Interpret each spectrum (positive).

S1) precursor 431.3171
msms = [(271.206,10000,"C19H27O+"),(253.194,5767,"C19H25+"),(289.218,3474),(159.118,2620),(272.212,1924),(147.117,1882,"C11H15+"),(255.209,1586),(173.132,1350,"C13H17+"),(281.226,1252,"C21H29+"),(254.198,1209),(213.162,1151),(161.134,1130),(395.296,1127,"C27H39O2+ loss of 2 H2O"),(157.100,1085,"C12H13+"),(299.235,989),(145.101,978,"C11H13+"),(175.109,905),(189.131,880),(282.231,873),(413.306,805,"C27H41O3+ loss of H2O"),(171.116,785),(273.216,761),(123.117,704,"C9H15+"),(197.132,677,"C15H17+"),(143.085,642,"C11H11+"),(183.115,635),(290.218,631),(225.162,627)]
-> The ion is C27H43O4+. A better scan would help confirm this. Observed at 5.1 min.

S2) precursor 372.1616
msms = [(176.083,10000,"C9H10N3O+"),(148.051,4058),(372.162,2390,"C19H23ClN5O+ (precursor)"),(247.934,1101),(148.090,1086),(177.080,773),(254.923,540),(311.945,531),(370.172,516),(138.988,492),(271.931,447),(333.947,427),(146.064,421),(312.962,406),(269.989,394),(229.924,379),(209.091,367),(78.033,364),(204.974,352),(248.975,343),(313.953,319),(355.944,316),(118.943,313),(267.944,310),(245.940,304),(248.916,304),(289.947,304),(157.118,298)]
-> [M+H]+ of C19H22ClN5O; a weak lead is Trazodone, O=c1n(CCCN2CCN(c3cccc(Cl)c3)CC2)nc2ccccn12 or something close to it. A better scan would help confirm this. Observed at 2.3 min.
Candidates for C19H22ClN5O [M+H]+, with the chance of each: Trazodone, O=c1n(CCCN2CCN(c3cccc(Cl)c3)CC2)nc2ccccn12 (0.36); O=c1n(CCCN2CCN(c3ccc(Cl)cc3)CC2)nc2ccccn12 (0.06); other (0.58)

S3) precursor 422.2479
msms = [(295.145,10000,"C18H19N2O2+"),(130.065,6094,"C9H8N+"),(255.150,2969,"C16H19N2O+"),(166.085,2333,"C9H12NO2+"),(296.146,1882),(180.103,1735),(297.156,1632),(185.109,1523),(256.152,1119),(138.093,939),(199.121,682),(236.133,679),(210.129,587),(235.129,552),(280.125,545),(182.106,510),(298.171,510),(167.089,493),(168.101,489,"C9H14NO2+"),(164.070,471,"C9H10NO2+"),(131.068,391),(224.125,391),(117.061,373),(284.118,373),(186.123,370),(98.974,366),(332.212,366),(136.070,363)]
-> Ion C25H32N3O3+, likely [M+H]+ of C25H31N3O3; structure open. A better scan would help confirm this. Observed at 4.4 min.

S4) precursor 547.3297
msms = [(422.244,10000,"C25H32N3O3+"),(255.150,3254,"C16H19N2O+"),(423.247,2834),(547.329,1335,"C32H43N4O4+ (precursor)"),(256.152,538),(424.251,452),(271.145,336),(362.223,298)]
-> Ion C32H43N4O4+, likely [M+H]+ of C32H42N4O4; structure open. Observed at 4.6 min.

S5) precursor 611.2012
msms = [(303.087,10000,"C16H15O6+"),(304.089,1847),(195.027,1763),(153.017,1182,"C7H5O4+"),(177.057,949),(245.041,781),(575.266,710),(355.062,626),(302.074,581),(167.057,575),(201.124,549),(413.118,536),(389.022,523),(406.046,516),(346.057,510),(147.043,497,"C9H7O2+"),(279.091,497),(409.061,497,"C14H17O14+")]
-> [M+H]+ of C28H34O15; a weak lead is Hesperidin, COc1ccc(C2CC(=O)c3c(O)cc(OC4OC(COC5OC(C)C(O)C(O)C5O)C(O)C(O)C4O)cc3O2)cc1O or something close to it. A better scan would help confirm this. Observed at 1.7 min.
Candidates for C28H34O15 [M+H]+, with the chance of each: Hesperidin, COc1ccc(C2CC(=O)c3c(O)cc(OC4OC(COC5OC(C)C(O)C(O)C5O)C(O)C(O)C4O)cc3O2)cc1O (0.06); Neohesperidin, COc1ccc(C2CC(=O)c3c(O)cc(OC4OC(CO)C(O)C(O)C4OC4OC(C)C(O)C(O)C4O)cc3O2)cc1O (0.04); COc1cc(O)cc(C2CC(=O)c3c(O)cc(OC4OC(CO)C(O)C(O)C4OC4OC(C)C(O)C(O)C4O)cc3O2)c1 (0.03); other (0.87)

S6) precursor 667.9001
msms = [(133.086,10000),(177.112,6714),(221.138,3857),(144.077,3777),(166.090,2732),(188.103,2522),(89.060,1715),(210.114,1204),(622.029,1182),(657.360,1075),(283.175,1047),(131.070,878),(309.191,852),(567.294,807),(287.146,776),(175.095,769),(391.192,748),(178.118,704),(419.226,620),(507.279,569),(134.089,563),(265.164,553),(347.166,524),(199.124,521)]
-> Small ions: 131.070 C6H11O3+, 89.060 C4H9O2+. Often a marker: 89.060 (polyethylene glycol unit); isomers are possible. Observed at 3.0 min.

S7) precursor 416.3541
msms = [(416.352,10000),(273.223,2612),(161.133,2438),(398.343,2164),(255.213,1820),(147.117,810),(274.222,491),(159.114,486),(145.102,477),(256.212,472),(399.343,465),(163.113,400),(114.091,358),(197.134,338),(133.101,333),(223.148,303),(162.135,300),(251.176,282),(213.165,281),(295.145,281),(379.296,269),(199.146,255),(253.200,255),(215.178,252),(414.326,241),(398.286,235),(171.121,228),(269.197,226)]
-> Ion formula probably C27H46NO2+. May be an in-source fragment. Observed at 4.4 min.

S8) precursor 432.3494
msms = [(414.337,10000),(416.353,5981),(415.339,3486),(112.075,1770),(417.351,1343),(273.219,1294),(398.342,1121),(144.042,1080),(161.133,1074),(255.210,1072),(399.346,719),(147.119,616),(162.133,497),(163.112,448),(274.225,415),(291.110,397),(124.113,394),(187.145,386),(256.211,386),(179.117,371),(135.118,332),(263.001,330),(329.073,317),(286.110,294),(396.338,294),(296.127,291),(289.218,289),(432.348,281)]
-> The ion is C27H46NO3+. A better scan would help confirm this. Observed at 3.6 min.

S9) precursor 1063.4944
msms = [(445.295,10000,"C27H41O5+"),(446.299,2336),(331.227,1293,"C21H31O3+"),(427.285,1180,"C27H39O4+"),(163.060,1129,"C6H11O5+"),(607.348,963,"C33H51O10+"),(295.104,929,"C11H19O9+"),(145.050,778,"C6H9O4+"),(325.115,746,"C12H21O10+"),(447.301,486),(608.349,366),(428.286,357),(332.230,341),(409.278,311),(115.039,255)]
-> Ion C50H79O24+, likely [M+H]+ of C50H78O24; structure open. Likely class: Steroids and steroid derivatives. Observed at 4.1 min.
Candidates for C50H78O24 [M+H]+, with the chance of each: CC1CCC2(OC1)OC1CC3C4CCC5CC(OC6OC(CO)C(OC7OC(CO)C(O)C(OC8OCC(O)C(O)C8O)C7OC7OC(CO)C(O)C(O)C7O)C(O)C6O)C(O)CC5(C)C4=CC(=O)C3(C)C1C2C (0.30); other (0.70)

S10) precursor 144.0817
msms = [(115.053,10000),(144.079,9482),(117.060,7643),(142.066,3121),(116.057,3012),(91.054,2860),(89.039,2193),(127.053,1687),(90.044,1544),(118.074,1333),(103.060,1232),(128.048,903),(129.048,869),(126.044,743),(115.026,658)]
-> Small ions: 142.066 C10H8N+, 91.054 C7H7+, 89.039 C7H5+. Often a marker: 91.054 (benzyl or tropylium); isomers are possible. Observed at 0.6 min.

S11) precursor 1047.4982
msms = [(429.300,10000,"C27H41O4+"),(591.352,3281,"C33H51O9+"),(430.300,2820),(411.288,1525,"C27H39O3+"),(315.232,1404,"C21H31O2+"),(592.358,1116),(295.100,1010),(325.112,990,"C12H21O10+"),(163.062,798),(297.222,582,"C21H29O+"),(573.342,575),(145.051,396),(431.313,379),(477.283,334),(229.160,329),(412.288,296),(259.085,234),(593.366,225),(155.068,224)]
-> Ion C50H79O23+, likely [M+H]+ of C50H78O23; structure open. A better scan would help confirm this. Observed at 4.5 min.
Candidates for C50H78O23 [M+H]+, with the chance of each: CC1CCC2(OC1)OC1CC3C4CCC5CC(OC6OC(CO)C(OC7OC(CO)C(O)C(OC8OCC(O)C(O)C8O)C7OC7OC(CO)C(O)C(O)C7O)C(O)C6O)CCC5(C)C4=CC(=O)C3(C)C1C2C (0.30); other (0.70)

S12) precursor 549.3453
msms = [(300.183,10000,"C18H24N2O2+•"),(299.176,4983,"C18H23N2O2+"),(301.187,2087),(549.343,1998,"C32H45N4O4+ (precursor)"),(425.266,1693,"C25H35N3O3+•"),(424.259,1277,"C25H34N3O3+"),(426.271,629),(302.189,250)]
-> Ion C32H45N4O4+, likely [M+H]+ of C32H44N4O4; structure open. Likely class: Tetrapyrroles and derivatives. A better scan would help confirm this. Observed at 3.7 min.

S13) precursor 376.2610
msms = [(376.259,10000,"C21H34N3O3+ (precursor)"),(302.186,4297,"C17H24N3O2+ loss of C4H10O"),(292.202,3367,"C16H26N3O2+ loss of C5H8O"),(209.130,2544,"C11H17N2O2+"),(275.175,1606,"C16H23N2O2+"),(293.189,1584),(218.128,829,"C12H16N3O+"),(208.143,735),(303.189,541),(305.298,514),(358.245,441),(126.058,392),(210.121,363),(294.190,331),(125.070,296,"C6H9N2O+"),(276.181,262),(332.306,206),(219.117,203),(191.120,115),(110.070,103),(343.227,95),(256.264,91)]
-> [M+H]+ of C21H33N3O3; a weak lead is CC(C)(C)C(=O)Nc1cc(NC(=O)C(C)(C)C)cc(NC(=O)C(C)(C)C)c1 or something close to it. Observed at 5.3 min.
Candidates for C21H33N3O3 [M+H]+, with the chance of each: CC(C)(C)C(=O)Nc1cc(NC(=O)C(C)(C)C)cc(NC(=O)C(C)(C)C)c1 (0.40); other (0.60)

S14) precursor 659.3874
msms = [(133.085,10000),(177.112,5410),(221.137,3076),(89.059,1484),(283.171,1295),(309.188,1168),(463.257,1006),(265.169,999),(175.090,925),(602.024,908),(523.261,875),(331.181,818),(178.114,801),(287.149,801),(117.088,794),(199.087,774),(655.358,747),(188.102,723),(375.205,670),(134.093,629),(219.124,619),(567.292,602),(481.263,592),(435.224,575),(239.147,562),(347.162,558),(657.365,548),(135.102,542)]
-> Small ions: 135.102 C6H15O3+, 89.059 C4H9O2+. Observed at 2.9 min.

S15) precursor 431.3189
msms = [(271.206,10000,"C19H27O+"),(253.198,5811),(289.217,3840,"C19H29O2+"),(281.227,2030,"C21H29+"),(159.117,1759,"C12H15+"),(395.296,1591,"C27H39O2+ loss of 2 H2O"),(171.117,1500,"C13H15+"),(147.116,1454),(255.209,1443,"C19H27+"),(272.213,1364,"C19H28O+•"),(161.134,1249),(397.308,1175),(254.201,1063),(273.226,1049),(173.130,1022),(145.101,997,"C11H13+"),(119.087,989),(175.111,970,"C12H15O+"),(199.149,937,"C15H19+"),(211.148,916,"C16H19+"),(187.147,891),(183.118,888,"C14H15+"),(105.070,877,"C8H9+"),(282.232,842),(379.298,801),(413.303,749,"C27H41O3+ loss of H2O"),(185.133,718,"C14H17+"),(107.087,650)]
-> Ion C27H43O4+, likely [M+H]+ of C27H42O4; structure open. Observed at 5.1 min.
Candidates for C27H42O4 [M+H]+, with the chance of each: 1beta-Hydroxycrabbogenin, C=C1CCC2(OC1)OC1CC3C4CCC5CC(O)CC(O)C5(C)C4CCC3(C)C1C2C (0.11); other (0.89)

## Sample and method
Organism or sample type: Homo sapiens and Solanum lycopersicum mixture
Mass spectrometer: maXis
Study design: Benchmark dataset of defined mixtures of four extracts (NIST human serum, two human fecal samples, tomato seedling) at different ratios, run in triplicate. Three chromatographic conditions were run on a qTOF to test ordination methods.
Extract: 70/30 methanol/water, SPE Oasis HLB
Material: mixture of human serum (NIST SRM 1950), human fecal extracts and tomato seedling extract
Serum percent: 25
Title: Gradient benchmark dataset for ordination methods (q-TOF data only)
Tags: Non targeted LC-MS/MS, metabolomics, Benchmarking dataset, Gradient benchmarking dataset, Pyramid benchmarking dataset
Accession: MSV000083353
